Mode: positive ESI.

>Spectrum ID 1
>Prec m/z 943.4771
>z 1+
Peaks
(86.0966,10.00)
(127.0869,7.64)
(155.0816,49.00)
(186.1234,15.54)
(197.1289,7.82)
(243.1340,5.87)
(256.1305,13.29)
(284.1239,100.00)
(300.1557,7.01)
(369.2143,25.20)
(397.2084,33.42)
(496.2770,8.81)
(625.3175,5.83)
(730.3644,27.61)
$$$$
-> Best ion formula, uncertain: C40H67N10O16+. This ion alone may not settle the call. Confidence 0.58. Retention time: 2.1 min.
Peak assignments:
- 300.1557 C13H22N3O5+
- 284.1239 C12H18N3O5+
- 243.1340 C11H19N2O4+
- 197.1289 C10H17N2O2+
- 186.1234 C8H16N3O2+
- 155.0816 C7H11N2O2+
- 127.0869 C6H11N2O+
- 86.0966 C5H12N+

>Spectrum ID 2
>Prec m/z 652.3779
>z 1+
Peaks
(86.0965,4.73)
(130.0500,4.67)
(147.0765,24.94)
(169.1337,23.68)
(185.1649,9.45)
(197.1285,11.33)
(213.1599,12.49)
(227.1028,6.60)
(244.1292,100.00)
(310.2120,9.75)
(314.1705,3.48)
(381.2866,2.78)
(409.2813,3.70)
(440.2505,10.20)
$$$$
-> Fragments with one fitting formula: 169.1337 C9H17N2O+, 147.0765 C5H11N2O3+. Formula: undetermined. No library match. Retention time: 2.1 min.

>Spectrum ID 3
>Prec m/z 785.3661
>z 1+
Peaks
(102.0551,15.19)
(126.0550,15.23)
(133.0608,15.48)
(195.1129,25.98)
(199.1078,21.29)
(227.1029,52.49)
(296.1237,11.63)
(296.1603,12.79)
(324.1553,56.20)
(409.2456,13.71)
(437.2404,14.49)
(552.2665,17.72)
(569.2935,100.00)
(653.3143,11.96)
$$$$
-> Likely formula C33H52N8O14 ([M+H]+, ion C33H53N8O14+). Confidence 0.81. Retention time: 1.8 min.
Peak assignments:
- 653.3143 C29H45N6O11+
- 324.1553 C15H22N3O5+
- 296.1603 C14H22N3O4+
- 296.1237 C13H18N3O5+
- 227.1029 C10H15N2O4+
- 199.1078 C9H15N2O3+
- 195.1129 C10H15N2O2+
- 133.0608 C4H9N2O3+
- 126.0550 C6H8NO2+
- 102.0551 C4H8NO2+

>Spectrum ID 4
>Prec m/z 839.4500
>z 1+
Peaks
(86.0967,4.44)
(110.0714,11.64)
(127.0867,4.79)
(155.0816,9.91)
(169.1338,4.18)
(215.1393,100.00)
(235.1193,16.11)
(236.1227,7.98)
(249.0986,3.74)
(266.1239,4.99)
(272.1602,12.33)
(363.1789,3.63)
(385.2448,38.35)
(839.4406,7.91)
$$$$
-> Fragments with one fitting formula: 155.0816 C7H11N2O2+, 110.0714 C5H8N3+. Formula: undetermined. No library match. Retention time: 2.0 min.

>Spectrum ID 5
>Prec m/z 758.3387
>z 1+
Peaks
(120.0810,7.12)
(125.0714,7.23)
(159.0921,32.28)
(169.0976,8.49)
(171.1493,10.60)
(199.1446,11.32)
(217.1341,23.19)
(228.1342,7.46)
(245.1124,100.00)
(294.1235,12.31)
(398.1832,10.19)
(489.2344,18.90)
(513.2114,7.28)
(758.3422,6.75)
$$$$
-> Fragments with one fitting formula: 171.1493 C9H19N2O+, 169.0976 C8H13N2O2+, 159.0921 C10H11N2+, 125.0714 C6H9N2O+, 120.0810 C8H10N+. Possible markers: 159.0921 (tryptophan immonium). Formula: undetermined. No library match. Retention time: 2.5 min.

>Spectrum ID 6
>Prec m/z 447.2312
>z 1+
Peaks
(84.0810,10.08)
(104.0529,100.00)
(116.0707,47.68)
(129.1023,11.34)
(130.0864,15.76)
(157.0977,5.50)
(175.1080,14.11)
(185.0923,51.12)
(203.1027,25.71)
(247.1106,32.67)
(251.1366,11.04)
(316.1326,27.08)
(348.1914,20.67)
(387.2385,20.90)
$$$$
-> Fragments with one fitting formula: 157.0977 C7H13N2O2+, 130.0864 C6H12NO2+, 129.1023 C6H13N2O+, 116.0707 C5H10NO2+, 84.0810 C5H10N+. Ranked ion formulas (unconfirmed): C24H35N2O4S+, score 0.11. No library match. Retention time: 1.3 min.

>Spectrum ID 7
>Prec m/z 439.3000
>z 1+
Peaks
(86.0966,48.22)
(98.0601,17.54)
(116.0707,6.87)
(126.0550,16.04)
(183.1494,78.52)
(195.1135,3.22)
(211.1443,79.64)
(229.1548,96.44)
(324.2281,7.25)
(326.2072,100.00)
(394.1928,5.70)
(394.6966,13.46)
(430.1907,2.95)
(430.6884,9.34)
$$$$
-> Fragments with one fitting formula: 126.0550 C6H8NO2+, 116.0707 C5H10NO2+, 98.0601 C5H8NO+, 86.0966 C5H12N+. Possible markers: 86.0966 (leucine or isoleucine immonium). Formula: undetermined. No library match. Retention time: 2.7 min.

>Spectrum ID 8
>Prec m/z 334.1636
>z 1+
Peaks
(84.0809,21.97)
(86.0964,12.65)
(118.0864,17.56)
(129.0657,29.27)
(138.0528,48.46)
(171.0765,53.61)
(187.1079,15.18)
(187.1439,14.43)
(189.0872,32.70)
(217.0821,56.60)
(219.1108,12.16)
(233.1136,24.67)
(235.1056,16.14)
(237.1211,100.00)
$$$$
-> Fragments with one fitting formula: 171.0765 C7H11N2O3+, 129.0657 C5H9N2O2+, 118.0864 C5H12NO2+, 86.0964 C5H12N+, 84.0809 C5H10N+. Possible markers: 84.0809 (lysine or pipecolate immonium). Formula: undetermined. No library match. Retention time: 0.5 min.

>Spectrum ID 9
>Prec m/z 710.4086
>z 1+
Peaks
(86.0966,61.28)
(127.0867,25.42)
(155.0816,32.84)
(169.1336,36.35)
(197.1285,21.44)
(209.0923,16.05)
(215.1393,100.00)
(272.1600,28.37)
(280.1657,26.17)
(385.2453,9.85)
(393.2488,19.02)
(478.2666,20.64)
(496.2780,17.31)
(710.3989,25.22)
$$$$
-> [M+H]+ of C33H55N7O10; a weak lead is CC(C)CC(NC(=O)C(NC(=O)C1CCCN1C(=O)C(N)CCC(=O)O)C(C)C)C(=O)NCC(=O)N1CCCC1C(=O)NC(C(=O)O)C(C)C or something close to it. Confidence 0.60. Retention time: 2.5 min.
Possible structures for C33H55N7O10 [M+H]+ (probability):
- CC(C)CC(NC(=O)C(NC(=O)C1CCCN1C(=O)C(N)CCC(=O)O)C(C)C)C(=O)NCC(=O)N1CCCC1C(=O)NC(C(=O)O)C(C)C 0.60
- something else 0.40
Peak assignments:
- 496.2780 C23H38N5O7+
- 280.1657 C14H22N3O3+
- 272.1600 C12H22N3O4+
- 215.1393 C10H19N2O3+
- 209.0923 C10H13N2O3+
- 197.1285 C10H17N2O2+
- 169.1336 C9H17N2O+
- 155.0816 C7H11N2O2+
- 127.0867 C6H11N2O+
- 86.0966 C5H12N+

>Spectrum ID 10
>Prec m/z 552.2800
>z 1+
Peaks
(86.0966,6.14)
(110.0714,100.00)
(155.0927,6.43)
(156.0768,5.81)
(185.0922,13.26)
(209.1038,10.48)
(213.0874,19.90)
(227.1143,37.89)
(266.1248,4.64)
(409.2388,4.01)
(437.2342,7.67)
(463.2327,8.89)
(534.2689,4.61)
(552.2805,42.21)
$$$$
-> Best ion formula, uncertain: C24H38N7O8+. Likely class: Polypeptides. Confidence 0.82. Retention time: 1.5 min.
Peak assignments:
- 552.2805 C24H38N7O8+ precursor
- 534.2689 C24H36N7O7+ (H2O lost)
- 437.2342 C16H33N6O8+
- 227.1143 C9H15N4O3+
- 213.0874 C9H13N2O4+
- 209.1038 C9H13N4O2+
- 185.0922 C8H13N2O3+
- 156.0768 C6H10N3O2+
- 155.0927 C6H11N4O+
- 110.0714 C5H8N3+
- 86.0966 C5H12N+

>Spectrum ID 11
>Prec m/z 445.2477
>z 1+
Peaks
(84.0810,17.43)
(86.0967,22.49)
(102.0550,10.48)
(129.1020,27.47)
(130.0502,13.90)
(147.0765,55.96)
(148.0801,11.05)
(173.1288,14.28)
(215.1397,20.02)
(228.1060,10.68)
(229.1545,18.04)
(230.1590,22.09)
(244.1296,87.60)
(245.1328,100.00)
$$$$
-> Fragments with one fitting formula: 173.1288 C8H17N2O2+, 147.0765 C5H11N2O3+, 130.0502 C5H8NO3+, 102.0550 C4H8NO2+, 86.0967 C5H12N+, 84.0810 C5H10N+. Possible markers: 86.0967 (leucine or isoleucine immonium), 84.0810 (lysine or pipecolate immonium). Formula: undetermined. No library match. Retention time: 0.7 min.

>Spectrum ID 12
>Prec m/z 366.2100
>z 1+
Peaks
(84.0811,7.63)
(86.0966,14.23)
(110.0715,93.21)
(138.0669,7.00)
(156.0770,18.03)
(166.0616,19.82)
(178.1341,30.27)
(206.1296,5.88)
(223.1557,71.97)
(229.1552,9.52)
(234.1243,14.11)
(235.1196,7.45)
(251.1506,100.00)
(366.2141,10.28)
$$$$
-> Fragments with one fitting formula: 156.0770 C6H10N3O2+, 110.0715 C5H8N3+, 86.0966 C5H12N+, 84.0811 C5H10N+. Possible markers: 110.0715 (histidine immonium). Formula: undetermined. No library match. Retention time: 1.2 min.

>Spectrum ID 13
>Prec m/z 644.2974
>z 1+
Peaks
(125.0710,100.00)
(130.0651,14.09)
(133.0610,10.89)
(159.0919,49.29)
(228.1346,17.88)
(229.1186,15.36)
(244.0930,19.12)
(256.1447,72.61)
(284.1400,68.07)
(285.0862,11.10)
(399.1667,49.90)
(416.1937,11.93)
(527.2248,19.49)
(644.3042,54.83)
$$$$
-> Fragments with one fitting formula: 159.0919 C10H11N2+, 130.0651 C9H8N+, 125.0710 C6H9N2O+. Possible markers: 159.0919 (tryptophan immonium). Ranked ion formulas (unconfirmed): C36H42N3O8+, score 0.09. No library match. Retention time: 2.3 min.

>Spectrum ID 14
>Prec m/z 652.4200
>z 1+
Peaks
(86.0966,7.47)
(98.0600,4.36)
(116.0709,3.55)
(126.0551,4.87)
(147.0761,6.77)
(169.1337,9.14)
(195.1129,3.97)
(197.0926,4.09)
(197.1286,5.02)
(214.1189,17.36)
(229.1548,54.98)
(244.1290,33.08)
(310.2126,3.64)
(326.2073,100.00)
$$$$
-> Fragments with one fitting formula: 169.1337 C9H17N2O+, 147.0761 C5H11N2O3+, 86.0966 C5H12N+. Formula: undetermined. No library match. Retention time: 2.7 min.

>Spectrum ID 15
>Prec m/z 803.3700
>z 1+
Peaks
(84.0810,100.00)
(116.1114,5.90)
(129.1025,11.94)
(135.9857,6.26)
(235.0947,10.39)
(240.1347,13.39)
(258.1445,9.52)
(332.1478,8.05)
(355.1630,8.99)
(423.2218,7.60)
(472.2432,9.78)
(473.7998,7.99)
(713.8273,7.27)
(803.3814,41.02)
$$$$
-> Fragments with one fitting formula: 129.1025 C6H13N2O+, 84.0810 C5H10N+. Possible markers: 84.0810 (lysine or pipecolate immonium). Formula: undetermined. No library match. Retention time: 0.7 min.

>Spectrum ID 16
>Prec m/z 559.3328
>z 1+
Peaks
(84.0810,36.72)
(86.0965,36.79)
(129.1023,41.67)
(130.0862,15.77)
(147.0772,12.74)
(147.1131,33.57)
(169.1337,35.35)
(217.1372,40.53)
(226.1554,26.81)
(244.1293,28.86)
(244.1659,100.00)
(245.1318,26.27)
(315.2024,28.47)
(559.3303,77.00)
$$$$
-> Fragments with one fitting formula: 169.1337 C9H17N2O+, 147.1131 C6H15N2O2+, 130.0862 C6H12NO2+, 129.1023 C6H13N2O+, 86.0965 C5H12N+, 84.0810 C5H10N+. Possible markers: 86.0965 (leucine or isoleucine immonium), 84.0810 (lysine or pipecolate immonium). Formula: undetermined. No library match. Retention time: 1.0 min.

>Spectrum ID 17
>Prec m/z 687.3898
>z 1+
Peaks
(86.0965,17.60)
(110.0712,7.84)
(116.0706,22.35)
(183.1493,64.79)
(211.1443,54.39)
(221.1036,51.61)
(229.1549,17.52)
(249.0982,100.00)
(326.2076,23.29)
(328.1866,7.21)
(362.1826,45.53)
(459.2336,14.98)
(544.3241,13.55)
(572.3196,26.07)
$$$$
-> Fragments with one fitting formula: 116.0706 C5H10NO2+, 110.0712 C5H8N3+, 86.0965 C5H12N+. Possible markers: 86.0965 (leucine or isoleucine immonium). Formula: undetermined. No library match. Retention time: 2.8 min.

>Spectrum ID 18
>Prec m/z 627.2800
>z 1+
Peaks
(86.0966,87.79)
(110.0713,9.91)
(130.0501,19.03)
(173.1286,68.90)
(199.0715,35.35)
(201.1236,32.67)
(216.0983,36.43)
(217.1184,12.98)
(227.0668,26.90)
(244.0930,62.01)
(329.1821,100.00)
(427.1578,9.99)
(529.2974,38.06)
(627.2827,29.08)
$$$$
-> Fragments with one fitting formula: 173.1286 C8H17N2O2+, 130.0501 C5H8NO3+, 110.0713 C5H8N3+, 86.0966 C5H12N+. Possible markers: 86.0966 (leucine or isoleucine immonium). Formula: undetermined. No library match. Retention time: 1.9 min.

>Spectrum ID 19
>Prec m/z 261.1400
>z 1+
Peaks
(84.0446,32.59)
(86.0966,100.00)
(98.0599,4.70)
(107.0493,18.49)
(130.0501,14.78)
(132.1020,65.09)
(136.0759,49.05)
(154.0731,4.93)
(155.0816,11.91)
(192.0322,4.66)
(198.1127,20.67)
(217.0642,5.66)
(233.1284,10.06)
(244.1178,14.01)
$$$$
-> Best ion formula, uncertain: C18H17N2+. This spectrum alone may not be enough to confirm it. Some main peaks are unassigned, so the spectrum may be mixed. Retention time: 1.0 min.

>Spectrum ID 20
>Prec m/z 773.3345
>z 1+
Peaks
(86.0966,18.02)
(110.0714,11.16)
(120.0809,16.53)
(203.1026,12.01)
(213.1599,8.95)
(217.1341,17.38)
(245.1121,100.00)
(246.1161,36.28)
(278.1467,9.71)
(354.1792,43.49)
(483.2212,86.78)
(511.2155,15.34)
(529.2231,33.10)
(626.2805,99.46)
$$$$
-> Fragments with one fitting formula: 120.0809 C8H10N+, 110.0714 C5H8N3+, 86.0966 C5H12N+. Possible markers: 120.0809 (phenylalanine immonium), 86.0966 (leucine or isoleucine immonium). Formula: undetermined. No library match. Retention time: 2.7 min.

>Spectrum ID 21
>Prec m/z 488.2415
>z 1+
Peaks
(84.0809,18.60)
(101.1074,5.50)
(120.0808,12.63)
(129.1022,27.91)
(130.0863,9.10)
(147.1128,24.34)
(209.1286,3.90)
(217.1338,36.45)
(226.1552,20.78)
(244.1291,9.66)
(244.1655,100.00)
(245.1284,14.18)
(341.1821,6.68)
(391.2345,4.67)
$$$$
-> Fragments with one fitting formula: 147.1128 C6H15N2O2+, 130.0863 C6H12NO2+, 129.1022 C6H13N2O+, 120.0808 C8H10N+, 101.1074 C5H13N2+, 84.0809 C5H10N+. Possible markers: 84.0809 (lysine or pipecolate immonium). Formula: undetermined. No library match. Retention time: 2.1 min.

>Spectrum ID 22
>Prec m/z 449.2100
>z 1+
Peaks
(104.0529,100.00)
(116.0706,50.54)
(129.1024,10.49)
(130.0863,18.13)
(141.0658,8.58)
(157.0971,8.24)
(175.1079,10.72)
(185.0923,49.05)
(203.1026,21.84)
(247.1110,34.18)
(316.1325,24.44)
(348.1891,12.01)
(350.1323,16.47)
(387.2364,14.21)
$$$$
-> Fragments with one fitting formula: 141.0658 C6H9N2O2+, 130.0863 C6H12NO2+, 129.1024 C6H13N2O+, 116.0706 C5H10NO2+. Ranked ion formulas (unconfirmed): C23H33N2O5S+, score 0.14. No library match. Retention time: 1.4 min.

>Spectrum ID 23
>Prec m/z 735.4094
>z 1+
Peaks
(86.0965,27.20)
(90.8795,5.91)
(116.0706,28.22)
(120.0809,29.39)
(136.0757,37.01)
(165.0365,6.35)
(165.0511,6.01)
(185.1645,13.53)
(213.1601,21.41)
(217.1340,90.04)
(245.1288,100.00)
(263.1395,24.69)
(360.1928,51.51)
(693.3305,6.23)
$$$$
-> [M+H]+ of C39H54N6O8; a weak lead is CC(C)CC(N)C(=O)NC(C(=O)NC(Cc1ccc(O)cc1)C(=O)N1CCCC1C(=O)NC(Cc1ccccc1)C(=O)N1CCCC1C(=O)O)C(C)C or something close to it. Confidence 0.50. Retention time: 3.1 min.
Possible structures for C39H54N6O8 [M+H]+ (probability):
- CC(C)CC(N)C(=O)NC(C(=O)NC(Cc1ccc(O)cc1)C(=O)N1CCCC1C(=O)NC(Cc1ccccc1)C(=O)N1CCCC1C(=O)O)C(C)C 0.50
- something else 0.50
Peak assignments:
- 360.1928 C19H26N3O4+
- 263.1395 C14H19N2O3+
- 245.1288 C14H17N2O2+
- 217.1340 C13H17N2O+
- 213.1601 C11H21N2O2+
- 185.1645 C10H21N2O+
- 165.0511 C4H9N2O5+
- 136.0757 C8H10NO+
- 120.0809 C8H10N+
- 116.0706 C5H10NO2+
- 86.0965 C5H12N+

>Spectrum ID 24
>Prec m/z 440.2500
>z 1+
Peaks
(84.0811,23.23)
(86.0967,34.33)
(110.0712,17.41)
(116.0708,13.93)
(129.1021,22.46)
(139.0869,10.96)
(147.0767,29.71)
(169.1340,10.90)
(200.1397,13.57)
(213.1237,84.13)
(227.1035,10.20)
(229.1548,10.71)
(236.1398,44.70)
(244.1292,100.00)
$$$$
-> Best ion formula, uncertain: C20H34N5O6+. Confidence 0.59. Retention time: 2.1 min.
Peak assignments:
- 244.1292 C10H18N3O4+
- 236.1398 C12H18N3O2+
- 229.1548 C11H21N2O3+
- 227.1035 C10H15N2O4+
- 213.1237 C10H17N2O3+
- 200.1397 C9H18N3O2+
- 169.1340 C9H17N2O+
- 147.0767 C5H11N2O3+
- 139.0869 C7H11N2O+
- 129.1021 C6H13N2O+
- 116.0708 C5H10NO2+
- 110.0712 C5H8N3+
- 86.0967 C5H12N+
- 84.0811 C5H10N+

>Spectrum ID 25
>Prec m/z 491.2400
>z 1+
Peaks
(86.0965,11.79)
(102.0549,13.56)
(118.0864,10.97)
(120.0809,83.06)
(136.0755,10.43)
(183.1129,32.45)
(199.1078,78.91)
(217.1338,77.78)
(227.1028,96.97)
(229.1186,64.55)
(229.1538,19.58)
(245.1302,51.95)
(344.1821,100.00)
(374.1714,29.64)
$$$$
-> Fragments with one fitting formula: 120.0809 C8H10N+, 118.0864 C5H12NO2+, 102.0549 C4H8NO2+, 86.0965 C5H12N+. Possible markers: 120.0809 (phenylalanine immonium). Formula: undetermined. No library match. Retention time: 2.4 min.

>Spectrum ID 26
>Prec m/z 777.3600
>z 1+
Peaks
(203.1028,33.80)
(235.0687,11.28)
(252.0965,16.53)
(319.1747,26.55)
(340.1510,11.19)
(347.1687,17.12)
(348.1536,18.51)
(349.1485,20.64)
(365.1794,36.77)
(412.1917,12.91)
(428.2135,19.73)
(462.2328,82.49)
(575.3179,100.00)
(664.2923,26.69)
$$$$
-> Formula: undetermined. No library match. Retention time: 2.4 min.

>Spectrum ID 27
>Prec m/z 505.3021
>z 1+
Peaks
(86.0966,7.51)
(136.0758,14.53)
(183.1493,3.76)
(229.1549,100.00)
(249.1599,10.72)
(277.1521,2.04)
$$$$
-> [M+H]+ of C26H40N4O6; a weak lead is CCC(C)C(NC(=O)C1CCCN1C(=O)C(NC(=O)C(N)Cc1ccc(O)cc1)C(C)CC)C(=O)O or something close to it. Likely class: Polypeptides. Confidence 0.53. Retention time: 2.6 min.
Possible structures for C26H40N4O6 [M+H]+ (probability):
- CCC(C)C(NC(=O)C1CCCN1C(=O)C(NC(=O)C(N)Cc1ccc(O)cc1)C(C)CC)C(=O)O 0.38
- CCC(C)C(NC(=O)C1CCCN1C(=O)C(CC(C)C)NC(=O)C(N)Cc1ccc(O)cc1)C(=O)O (in silico) 0.03
- CCC(C)C(NC(=O)C(N)Cc1ccc(O)cc1)C(=O)N1CCCC1C(=O)NC(CC(C)C)C(=O)O (in silico) 0.03
- something else 0.56
Peak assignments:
- 249.1599 C14H21N2O2+
- 229.1549 C11H21N2O3+
- 136.0758 C8H10NO+
- 86.0966 C5H12N+

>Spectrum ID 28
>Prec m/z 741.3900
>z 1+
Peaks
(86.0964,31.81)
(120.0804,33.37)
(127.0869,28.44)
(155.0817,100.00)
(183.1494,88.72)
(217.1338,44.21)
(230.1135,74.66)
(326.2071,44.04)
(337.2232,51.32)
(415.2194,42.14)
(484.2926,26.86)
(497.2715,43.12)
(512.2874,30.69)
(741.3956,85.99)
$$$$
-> Best ion formula, uncertain: C36H53N8O9+. Confidence 0.55. Retention time: 2.4 min.
Possible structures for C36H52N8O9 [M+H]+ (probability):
- CCC(C)C(NC(=O)C1CCCN1C(=O)CNC(=O)C1CCCN1C(=O)C(N)Cc1ccccc1)C(=O)N1CCCC1C(=O)NC(CC(N)=O)C(=O)O 0.30
- something else 0.70
Peak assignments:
- 741.3956 C36H53N8O9+ precursor
- 326.2071 C16H28N3O4+
- 230.1135 C9H16N3O4+
- 217.1338 C13H17N2O+
- 183.1494 C10H19N2O+
- 155.0817 C7H11N2O2+
- 127.0869 C6H11N2O+
- 120.0804 C8H10N+
- 86.0964 C5H12N+

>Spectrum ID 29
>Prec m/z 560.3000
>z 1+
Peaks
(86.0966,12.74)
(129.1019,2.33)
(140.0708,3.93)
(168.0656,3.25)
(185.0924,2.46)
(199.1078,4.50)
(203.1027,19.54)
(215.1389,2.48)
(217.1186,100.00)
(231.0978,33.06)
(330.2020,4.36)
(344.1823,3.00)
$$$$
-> Fragments with one fitting formula: 86.0966 C5H12N+. Ranked ion formulas (unconfirmed): C26H46N3O8S+, score 0.45. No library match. Retention time: 1.6 min.

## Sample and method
Organism: Bacillus subtilis
Acquired on: Q Exactive
Medium: LB
Data set: Bacilus subtilis fungus interaction II
